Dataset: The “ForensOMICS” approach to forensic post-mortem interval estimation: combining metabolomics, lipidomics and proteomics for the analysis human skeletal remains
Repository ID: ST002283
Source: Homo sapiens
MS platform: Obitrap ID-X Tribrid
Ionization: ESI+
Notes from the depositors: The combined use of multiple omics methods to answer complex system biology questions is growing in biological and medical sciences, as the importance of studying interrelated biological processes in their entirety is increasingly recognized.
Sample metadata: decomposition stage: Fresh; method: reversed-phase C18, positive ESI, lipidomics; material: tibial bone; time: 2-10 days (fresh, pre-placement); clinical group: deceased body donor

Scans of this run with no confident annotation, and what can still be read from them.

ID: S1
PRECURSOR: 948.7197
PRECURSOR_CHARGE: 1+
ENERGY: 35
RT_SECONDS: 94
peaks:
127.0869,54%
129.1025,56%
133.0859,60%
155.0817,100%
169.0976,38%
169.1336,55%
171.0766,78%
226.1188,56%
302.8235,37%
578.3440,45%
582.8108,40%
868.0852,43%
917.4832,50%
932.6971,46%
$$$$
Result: By mass alone: 171.0766 C7H11N2O3+, 169.1336 C9H17N2O+, 155.0817 C7H11N2O2+, 129.1025 C6H13N2O+, 127.0869 C6H11N2O+. Formula: undetermined. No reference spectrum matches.

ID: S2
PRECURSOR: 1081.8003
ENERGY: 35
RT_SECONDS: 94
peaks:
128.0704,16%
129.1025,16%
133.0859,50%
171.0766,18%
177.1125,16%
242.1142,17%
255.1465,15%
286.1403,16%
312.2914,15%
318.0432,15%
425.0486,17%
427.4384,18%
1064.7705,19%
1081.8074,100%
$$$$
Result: Losses from the precursor: NH3 to 1064.7705. By mass alone: 171.0766 C7H11N2O3+, 129.1025 C6H13N2O+, 128.0704 C6H10NO2+. Formula: undetermined. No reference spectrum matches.

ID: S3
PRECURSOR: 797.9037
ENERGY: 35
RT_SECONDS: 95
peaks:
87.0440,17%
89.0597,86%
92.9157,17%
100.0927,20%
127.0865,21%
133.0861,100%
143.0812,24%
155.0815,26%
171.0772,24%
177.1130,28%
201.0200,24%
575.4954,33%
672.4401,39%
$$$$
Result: By mass alone: 155.0815 C7H11N2O2+, 143.0812 C6H11N2O2+, 127.0865 C6H11N2O+, 89.0597 C4H9O2+, 87.0440 C4H7O2+. Possible markers: 89.0597 (polyethylene glycol unit). Formula: undetermined. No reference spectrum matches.

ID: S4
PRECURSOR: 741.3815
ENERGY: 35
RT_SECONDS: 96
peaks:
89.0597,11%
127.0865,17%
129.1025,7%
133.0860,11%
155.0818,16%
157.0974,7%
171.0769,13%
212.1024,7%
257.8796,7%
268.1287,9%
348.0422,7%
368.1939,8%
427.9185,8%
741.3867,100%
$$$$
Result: By mass alone: 157.0974 C7H13N2O2+, 155.0818 C7H11N2O2+, 129.1025 C6H13N2O+, 127.0865 C6H11N2O+, 89.0597 C4H9O2+. Possible markers: 89.0597 (polyethylene glycol unit). Formula: undetermined. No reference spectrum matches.

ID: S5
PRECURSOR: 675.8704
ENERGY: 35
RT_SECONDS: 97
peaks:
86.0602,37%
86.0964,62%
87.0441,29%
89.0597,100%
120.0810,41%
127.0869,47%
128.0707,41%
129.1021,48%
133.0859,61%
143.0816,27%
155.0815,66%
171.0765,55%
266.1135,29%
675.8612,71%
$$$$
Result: By mass alone: 171.0765 C7H11N2O3+, 155.0815 C7H11N2O2+, 143.0816 C6H11N2O2+, 129.1021 C6H13N2O+, 128.0707 C6H10NO2+, 127.0869 C6H11N2O+, 120.0810 C8H10N+, 89.0597 C4H9O2+, 87.0441 C4H7O2+, 86.0964 C5H12N+, 86.0602 C4H8NO+. Possible markers: 120.0810 (phenylalanine immonium), 89.0597 (polyethylene glycol unit), 86.0964 (leucine or isoleucine immonium). Formula: undetermined. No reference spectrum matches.

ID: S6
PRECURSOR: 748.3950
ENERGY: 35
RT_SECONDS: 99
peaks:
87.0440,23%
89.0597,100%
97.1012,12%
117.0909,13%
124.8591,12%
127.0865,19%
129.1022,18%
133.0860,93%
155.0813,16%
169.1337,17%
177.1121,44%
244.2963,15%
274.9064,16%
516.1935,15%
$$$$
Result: By mass alone: 169.1337 C9H17N2O+, 129.1022 C6H13N2O+, 127.0865 C6H11N2O+, 117.0909 C6H13O2+, 97.1012 C7H13+, 89.0597 C4H9O2+, 87.0440 C4H7O2+. Possible markers: 89.0597 (polyethylene glycol unit). Formula: undetermined. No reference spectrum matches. The spectrum may be mixed.

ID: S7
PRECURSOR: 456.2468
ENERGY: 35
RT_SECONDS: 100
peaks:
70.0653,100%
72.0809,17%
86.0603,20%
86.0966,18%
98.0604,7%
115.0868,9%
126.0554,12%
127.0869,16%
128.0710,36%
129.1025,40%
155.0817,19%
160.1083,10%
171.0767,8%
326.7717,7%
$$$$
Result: By mass alone: 171.0767 C7H11N2O3+, 155.0817 C7H11N2O2+, 129.1025 C6H13N2O+, 128.0710 C6H10NO2+, 127.0869 C6H11N2O+, 126.0554 C6H8NO2+, 115.0868 C5H11N2O+, 98.0604 C5H8NO+, 86.0966 C5H12N+, 86.0603 C4H8NO+, 72.0809 C4H10N+, 70.0653 C4H8N+. Possible markers: 86.0966 (leucine or isoleucine immonium), 70.0653 (proline immonium). Formula: undetermined. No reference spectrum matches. The spectrum may be mixed.

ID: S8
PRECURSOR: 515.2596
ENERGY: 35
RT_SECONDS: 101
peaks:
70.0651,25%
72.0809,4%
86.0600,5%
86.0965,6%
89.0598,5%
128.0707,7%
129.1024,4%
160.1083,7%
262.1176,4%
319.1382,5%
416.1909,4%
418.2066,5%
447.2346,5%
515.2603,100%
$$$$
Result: By mass alone: 129.1024 C6H13N2O+, 128.0707 C6H10NO2+, 89.0598 C4H9O2+, 86.0965 C5H12N+, 86.0600 C4H8NO+, 72.0809 C4H10N+, 70.0651 C4H8N+. Possible markers: 89.0598 (polyethylene glycol unit), 86.0965 (leucine or isoleucine immonium), 70.0651 (proline immonium). Formula: undetermined. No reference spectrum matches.

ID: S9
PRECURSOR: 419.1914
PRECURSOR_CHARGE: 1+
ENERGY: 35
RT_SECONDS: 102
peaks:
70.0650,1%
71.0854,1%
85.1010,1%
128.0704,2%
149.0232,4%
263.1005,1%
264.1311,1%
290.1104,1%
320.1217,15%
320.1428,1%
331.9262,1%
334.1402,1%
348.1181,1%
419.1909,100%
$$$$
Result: By mass alone: 128.0704 C6H10NO2+, 85.1010 C6H13+, 71.0854 C5H11+, 70.0650 C4H8N+. Formula: undetermined. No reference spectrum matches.

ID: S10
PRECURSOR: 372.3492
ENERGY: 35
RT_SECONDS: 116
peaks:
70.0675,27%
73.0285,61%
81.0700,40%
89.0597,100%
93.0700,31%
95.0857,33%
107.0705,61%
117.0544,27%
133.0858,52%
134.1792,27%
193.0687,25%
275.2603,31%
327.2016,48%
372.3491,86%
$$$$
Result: By mass alone: 117.0544 C5H9O3+, 107.0705 C4H11O3+, 95.0857 C7H11+, 93.0700 C7H9+, 89.0597 C4H9O2+, 81.0700 C6H9+, 73.0285 C3H5O2+. Possible markers: 89.0597 (polyethylene glycol unit). Formula: undetermined. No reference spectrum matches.

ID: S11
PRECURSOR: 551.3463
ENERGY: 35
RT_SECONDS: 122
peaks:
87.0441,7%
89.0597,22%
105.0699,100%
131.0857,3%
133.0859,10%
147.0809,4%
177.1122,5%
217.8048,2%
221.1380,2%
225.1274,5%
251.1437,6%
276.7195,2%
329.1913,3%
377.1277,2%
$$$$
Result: By mass alone: 105.0699 C8H9+, 89.0597 C4H9O2+, 87.0441 C4H7O2+. Possible markers: 89.0597 (polyethylene glycol unit). Formula: undetermined. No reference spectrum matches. The spectrum may be mixed.

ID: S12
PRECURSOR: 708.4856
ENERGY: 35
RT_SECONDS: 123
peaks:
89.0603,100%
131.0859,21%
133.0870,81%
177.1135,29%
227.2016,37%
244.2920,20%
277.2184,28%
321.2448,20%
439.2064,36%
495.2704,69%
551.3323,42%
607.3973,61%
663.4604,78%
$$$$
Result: By mass alone: 131.0859 C10H11+, 89.0603 C4H9O2+. Possible markers: 89.0603 (polyethylene glycol unit). Formula: undetermined. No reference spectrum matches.

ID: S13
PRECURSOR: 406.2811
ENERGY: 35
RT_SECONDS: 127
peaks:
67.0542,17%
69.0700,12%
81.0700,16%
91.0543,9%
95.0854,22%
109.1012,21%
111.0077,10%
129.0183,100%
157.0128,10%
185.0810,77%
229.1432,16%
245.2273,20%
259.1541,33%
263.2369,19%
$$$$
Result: C20H40NO7+; most likely C20H36O7 as [M+NH4]+. No structure assigned. Likely class: Carboxylic acids and derivatives. A better scan would help confirm this. Estimated probability 0.92.
Chance of each structure for C20H36O7 [M+NH4]+: CCCCCCOC(=O)C(O)(CC(=O)OCCCC)CC(=O)OCCCC 25%; CCCCCCOC(=O)CC(O)(CC(=O)OCCCC)C(=O)OCCCC (in silico) 13%; tributyl 2-ethoxypropane-1,2,3-tricarboxylate, CCCCOC(=O)CC(CC(=O)OCCCC)(OCC)C(=O)OCCCC 3%; other 59%
Peak formulas, by exact mass: 67.0542 = C5H7+; 69.0700 = C5H9+; 81.0700 = C6H9+; 91.0543 = C7H7+; 95.0854 = C7H11+; 109.1012 = C8H13+; 111.0077 = C5H3O3+; 129.0183 = C5H5O4+; 157.0128 = C6H5O5+; 185.0810 = C9H13O4+; 229.1432 = C12H21O4+; 245.2273 = C18H29+; 259.1541 = C13H23O5+; 263.2369 = C18H31O+

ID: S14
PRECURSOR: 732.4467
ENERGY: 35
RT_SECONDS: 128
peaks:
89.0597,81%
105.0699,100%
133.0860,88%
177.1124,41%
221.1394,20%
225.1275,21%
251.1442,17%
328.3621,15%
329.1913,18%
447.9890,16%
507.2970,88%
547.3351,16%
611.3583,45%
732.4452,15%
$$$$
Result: By mass alone: 105.0699 C8H9+, 89.0597 C4H9O2+. Possible markers: 89.0597 (polyethylene glycol unit). Formula: undetermined. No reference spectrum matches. The spectrum may be mixed.

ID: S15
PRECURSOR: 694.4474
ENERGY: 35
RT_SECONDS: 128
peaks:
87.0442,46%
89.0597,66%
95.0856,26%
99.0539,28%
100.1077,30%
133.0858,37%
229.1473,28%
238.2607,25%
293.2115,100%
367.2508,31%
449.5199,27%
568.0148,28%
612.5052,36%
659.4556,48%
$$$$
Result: By mass alone: 95.0856 C7H11+, 89.0597 C4H9O2+, 87.0442 C4H7O2+. Possible markers: 89.0597 (polyethylene glycol unit). Formula: undetermined. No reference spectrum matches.

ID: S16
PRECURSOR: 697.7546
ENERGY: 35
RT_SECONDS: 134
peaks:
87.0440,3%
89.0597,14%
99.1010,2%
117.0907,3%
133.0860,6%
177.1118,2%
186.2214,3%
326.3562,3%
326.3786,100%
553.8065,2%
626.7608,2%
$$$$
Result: By mass alone: 89.0597 C4H9O2+. Formula: undetermined. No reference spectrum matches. The spectrum may be mixed.

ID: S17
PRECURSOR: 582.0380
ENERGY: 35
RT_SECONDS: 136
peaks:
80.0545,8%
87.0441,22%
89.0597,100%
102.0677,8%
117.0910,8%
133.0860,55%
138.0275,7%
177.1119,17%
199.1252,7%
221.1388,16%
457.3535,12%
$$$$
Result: By mass alone: 117.0910 C6H13O2+, 89.0597 C4H9O2+, 87.0441 C4H7O2+. Possible markers: 89.0597 (polyethylene glycol unit). Formula: undetermined. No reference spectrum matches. The spectrum may be mixed.

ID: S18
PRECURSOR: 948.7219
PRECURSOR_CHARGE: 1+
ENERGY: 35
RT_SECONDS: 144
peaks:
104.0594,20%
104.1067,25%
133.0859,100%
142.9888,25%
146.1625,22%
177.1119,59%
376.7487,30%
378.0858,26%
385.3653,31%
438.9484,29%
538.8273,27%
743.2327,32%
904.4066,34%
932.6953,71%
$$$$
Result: By mass alone: 104.1067 C5H14NO+. Possible markers: 104.1067 (choline). Formula: undetermined. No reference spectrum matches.

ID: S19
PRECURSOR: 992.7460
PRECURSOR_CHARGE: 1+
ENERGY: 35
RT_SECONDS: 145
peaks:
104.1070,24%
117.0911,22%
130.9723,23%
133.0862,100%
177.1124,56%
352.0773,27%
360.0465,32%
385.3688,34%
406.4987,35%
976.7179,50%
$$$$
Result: By mass alone: 117.0911 C6H13O2+, 104.1070 C5H14NO+. Possible markers: 104.1070 (choline). Formula: undetermined. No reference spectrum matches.

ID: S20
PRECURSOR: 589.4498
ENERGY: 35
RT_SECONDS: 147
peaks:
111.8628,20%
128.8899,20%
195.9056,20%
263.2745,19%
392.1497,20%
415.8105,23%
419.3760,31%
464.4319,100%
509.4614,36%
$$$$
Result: Best ion formula, uncertain: C36H61O6+. A better scan would help confirm this.

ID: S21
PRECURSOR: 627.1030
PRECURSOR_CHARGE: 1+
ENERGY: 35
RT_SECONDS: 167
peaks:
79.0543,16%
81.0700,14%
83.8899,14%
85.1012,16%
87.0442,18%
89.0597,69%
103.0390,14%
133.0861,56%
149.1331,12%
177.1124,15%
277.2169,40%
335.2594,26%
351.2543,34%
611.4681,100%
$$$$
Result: By mass alone: 149.1331 C11H17+, 103.0390 C4H7O3+, 89.0597 C4H9O2+, 87.0442 C4H7O2+, 85.1012 C6H13+, 81.0700 C6H9+, 79.0543 C6H7+. Possible markers: 89.0597 (polyethylene glycol unit). Formula: undetermined. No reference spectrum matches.

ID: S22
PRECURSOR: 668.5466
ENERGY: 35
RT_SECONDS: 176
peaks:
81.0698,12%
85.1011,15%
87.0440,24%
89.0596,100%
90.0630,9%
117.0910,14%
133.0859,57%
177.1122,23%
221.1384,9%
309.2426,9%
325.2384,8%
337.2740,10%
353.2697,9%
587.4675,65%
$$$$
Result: C39H74NO7+; most likely C39H70O7 as [M+NH4]+. No structure assigned. Estimated probability 0.81. The spectrum may be mixed.
Peak formulas, by exact mass: 81.0698 = C6H9+; 85.1011 = C6H13+; 87.0440 = C4H7O2+; 117.0910 = C6H13O2+; 309.2426 = C19H33O3+; 325.2384 = C19H33O4+; 337.2740 = C21H37O3+; 353.2697 = C21H37O4+; 587.4675 = C37H63O5+ (loss of C2H11NO2)

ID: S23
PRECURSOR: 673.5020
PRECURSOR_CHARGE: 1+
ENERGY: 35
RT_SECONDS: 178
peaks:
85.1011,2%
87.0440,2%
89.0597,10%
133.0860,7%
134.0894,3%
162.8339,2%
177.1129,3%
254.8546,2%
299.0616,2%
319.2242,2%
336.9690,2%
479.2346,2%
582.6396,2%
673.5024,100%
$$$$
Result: C39H70NaO7+; most likely C39H70O7 as [M+Na]+. No structure assigned. Another ion of the same compound would help confirm this. Estimated probability 0.80.
Peak formulas, by exact mass: 85.1011 = C6H13+; 87.0440 = C4H7O2+; 319.2242 = C18H32NaO3+; 673.5024 = C39H70NaO7+ precursor

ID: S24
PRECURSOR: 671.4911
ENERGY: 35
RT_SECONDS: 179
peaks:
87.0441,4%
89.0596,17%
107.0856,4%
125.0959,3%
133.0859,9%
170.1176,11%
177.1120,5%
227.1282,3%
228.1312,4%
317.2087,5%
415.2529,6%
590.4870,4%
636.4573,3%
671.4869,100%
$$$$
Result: C37H68NO9+; most likely C37H67NO9 as [M+H]+. No structure assigned. Likely class: Glycerolipids. The selected precursor is its M+1 isotope peak. Estimated probability 0.92.

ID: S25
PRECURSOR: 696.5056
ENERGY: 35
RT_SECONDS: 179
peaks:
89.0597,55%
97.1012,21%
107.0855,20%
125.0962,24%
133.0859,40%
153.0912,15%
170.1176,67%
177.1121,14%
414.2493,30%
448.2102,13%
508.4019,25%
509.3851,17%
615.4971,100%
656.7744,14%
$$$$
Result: Tentative formulas, best first: C39H70NO9+, score 0.83. Top candidate: [M+H]+ of C39H69NO9. If C39H70NO9+: fragments: 509.3851 C30H53O6+, 508.4019 C30H54NO5+, 414.2493 C21H36NO7+, 170.1176 C9H16NO2+, 153.0912 C9H13O2+, 125.0962 C8H13O+, 107.0855 C8H11+, 97.1012 C7H13+. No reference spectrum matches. The spectrum may be mixed.

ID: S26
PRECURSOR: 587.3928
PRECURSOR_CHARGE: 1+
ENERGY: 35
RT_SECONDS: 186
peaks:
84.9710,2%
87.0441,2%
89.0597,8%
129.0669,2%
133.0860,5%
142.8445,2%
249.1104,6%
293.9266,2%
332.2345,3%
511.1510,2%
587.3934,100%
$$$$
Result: Tentative formulas, best first: C33H56NaO7+, score 0.80. Top candidate: [M+Na]+ of C33H56O7. If C33H56NaO7+: assigned ions: 249.1104 C12H18NaO4+, 87.0441 C4H7O2+. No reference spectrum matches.

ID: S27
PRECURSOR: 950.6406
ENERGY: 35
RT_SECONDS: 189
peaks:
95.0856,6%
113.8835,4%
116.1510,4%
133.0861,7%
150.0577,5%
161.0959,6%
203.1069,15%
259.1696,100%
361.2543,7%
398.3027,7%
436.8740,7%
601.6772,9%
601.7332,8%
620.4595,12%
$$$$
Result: By mass alone: 95.0856 C7H11+. Formula: undetermined. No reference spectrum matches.

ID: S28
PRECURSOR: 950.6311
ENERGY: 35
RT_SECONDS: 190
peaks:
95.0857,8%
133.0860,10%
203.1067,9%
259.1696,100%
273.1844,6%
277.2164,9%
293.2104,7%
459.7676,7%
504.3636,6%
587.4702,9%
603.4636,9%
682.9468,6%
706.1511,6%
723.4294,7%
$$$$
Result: By mass alone: 95.0857 C7H11+. Formula: undetermined. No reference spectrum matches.

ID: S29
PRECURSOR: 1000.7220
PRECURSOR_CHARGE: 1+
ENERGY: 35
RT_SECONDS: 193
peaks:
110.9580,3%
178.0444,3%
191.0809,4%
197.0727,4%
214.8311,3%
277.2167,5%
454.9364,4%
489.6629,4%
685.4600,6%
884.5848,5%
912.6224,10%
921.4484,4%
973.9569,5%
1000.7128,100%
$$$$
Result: Formula: undetermined. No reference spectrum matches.
